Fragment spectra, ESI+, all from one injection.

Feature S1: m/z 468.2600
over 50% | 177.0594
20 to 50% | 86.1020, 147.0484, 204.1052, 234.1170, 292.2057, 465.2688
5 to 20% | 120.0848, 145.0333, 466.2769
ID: Not annotated. Observed at 222 s.

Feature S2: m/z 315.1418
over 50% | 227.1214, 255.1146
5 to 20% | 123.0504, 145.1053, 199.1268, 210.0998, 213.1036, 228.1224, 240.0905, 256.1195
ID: Not annotated. Observed at 260 s.

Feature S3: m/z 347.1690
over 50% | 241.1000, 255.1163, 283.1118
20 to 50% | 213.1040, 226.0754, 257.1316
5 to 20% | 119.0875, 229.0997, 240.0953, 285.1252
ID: No confident match or formula. Observed at 279 s.

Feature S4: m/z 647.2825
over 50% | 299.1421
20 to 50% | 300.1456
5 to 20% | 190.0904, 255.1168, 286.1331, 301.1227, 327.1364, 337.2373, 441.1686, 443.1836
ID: Ranked ion formulas (unconfirmed): C30H48O13P+ (score 0.10, explains 97%). Observed at 350 s.

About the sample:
Organism or sample type: Mus musculus
Acquired on: impact
Preparation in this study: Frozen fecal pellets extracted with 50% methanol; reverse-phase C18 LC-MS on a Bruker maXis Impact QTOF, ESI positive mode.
This injection: health: healthy; latitude and longitude as deposited: 32.84 N, 117.26 W; method: LC-MS C18 positive ESI, maXis Impact; extract: 50% methanol; treatment: uninfected control; time: day 21 post-infection; material: feces; infection phase: post
